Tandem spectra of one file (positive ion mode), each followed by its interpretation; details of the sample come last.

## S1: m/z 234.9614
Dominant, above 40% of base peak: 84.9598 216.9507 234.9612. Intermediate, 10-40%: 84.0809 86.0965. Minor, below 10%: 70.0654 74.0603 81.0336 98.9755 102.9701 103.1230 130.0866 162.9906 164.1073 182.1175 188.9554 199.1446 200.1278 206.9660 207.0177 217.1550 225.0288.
Likely calcium adduct ion: CaC8H5NO3S+. Confidence 0.57. Observed at 15 s.

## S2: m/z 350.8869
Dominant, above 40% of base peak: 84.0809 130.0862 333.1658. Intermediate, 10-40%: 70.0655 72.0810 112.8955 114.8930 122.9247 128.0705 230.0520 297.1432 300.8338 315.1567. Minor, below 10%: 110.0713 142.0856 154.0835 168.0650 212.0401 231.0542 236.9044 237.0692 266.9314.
By mass alone: 130.0862 C6H12NO2+, 128.0705 C6H10NO2+, 110.0713 C5H8N3+, 84.0809 C5H10N+, 72.0810 C4H10N+, 70.0655 C4H8N+. Commonly read as 84.0809 (lysine or pipecolate immonium), 70.0655 (proline immonium), though other structures fit. Observed at 16 s.

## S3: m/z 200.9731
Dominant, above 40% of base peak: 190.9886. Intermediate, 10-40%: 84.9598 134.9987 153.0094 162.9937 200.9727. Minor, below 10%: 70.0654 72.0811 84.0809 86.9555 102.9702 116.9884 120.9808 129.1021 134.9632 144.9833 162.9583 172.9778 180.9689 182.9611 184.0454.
Likely calcium adduct ion: CaC8H3NO3+. Confidence 0.93. Observed at 15 s.

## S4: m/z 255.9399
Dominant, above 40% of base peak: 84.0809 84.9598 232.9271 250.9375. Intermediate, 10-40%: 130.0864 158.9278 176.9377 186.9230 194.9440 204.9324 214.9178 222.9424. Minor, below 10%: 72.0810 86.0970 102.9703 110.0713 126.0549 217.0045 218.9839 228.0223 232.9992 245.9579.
Reads as inorganic or metal-containing ion. Confidence 0.80. Observed at 15 s.

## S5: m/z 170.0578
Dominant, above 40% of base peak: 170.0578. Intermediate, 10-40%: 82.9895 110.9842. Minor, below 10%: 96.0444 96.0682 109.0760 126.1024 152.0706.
Ranked ion formulas (unconfirmed): C4H13NO4P+ 0.20. Precursor loses C3H9N to 110.9842. Observed at 18 s.

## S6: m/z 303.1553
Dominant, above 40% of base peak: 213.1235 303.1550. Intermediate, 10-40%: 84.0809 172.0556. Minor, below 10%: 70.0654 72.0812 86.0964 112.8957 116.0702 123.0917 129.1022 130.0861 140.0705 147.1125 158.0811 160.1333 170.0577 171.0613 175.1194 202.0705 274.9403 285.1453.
Ranked ion formulas (unconfirmed): C13H23N2O6+ 0.86. Top candidate: [M+H]+ of C13H22N2O6. Assuming C13H23N2O6+: fragments: 285.1453 C13H21N2O5+, 213.1235 C10H17N2O3+, 140.0705 C7H10NO2+, 130.0861 C6H12NO2+, 129.1022 C6H13N2O+, 123.0917 C7H11N2+, 84.0809 C5H10N+, 72.0812 C4H10N+, 70.0654 C4H8N+. Precursor loses C6H12O6 to 123.0917. Observed at 17 s.

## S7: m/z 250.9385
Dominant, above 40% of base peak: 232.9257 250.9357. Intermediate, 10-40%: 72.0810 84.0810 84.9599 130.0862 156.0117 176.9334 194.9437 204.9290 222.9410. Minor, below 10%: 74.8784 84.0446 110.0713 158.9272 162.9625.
Reads as inorganic or metal-containing ion. Confidence 0.80. Observed at 14 s.

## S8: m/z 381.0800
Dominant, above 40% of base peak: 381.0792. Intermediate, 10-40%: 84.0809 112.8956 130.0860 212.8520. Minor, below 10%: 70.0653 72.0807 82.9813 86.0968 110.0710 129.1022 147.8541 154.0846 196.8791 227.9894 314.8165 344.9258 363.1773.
By mass alone: 130.0860 C6H12NO2+, 129.1022 C6H13N2O+, 110.0710 C5H8N3+, 86.0968 C5H12N+, 84.0809 C5H10N+, 72.0807 C4H10N+, 70.0653 C4H8N+. Commonly read as 86.0968 (leucine or isoleucine immonium), 84.0809 (lysine or pipecolate immonium), 70.0653 (proline immonium), though other structures fit. Observed at 17 s.

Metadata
Organism: Homo sapiens
Instrument: Q Exactive
Time: 14 days before diet
Material: feces
Treatment: Rox diet
Clinical group: rheumatoid arthritis
Project: Pilot Data - Human Rheumatoid arthritis
MassIVE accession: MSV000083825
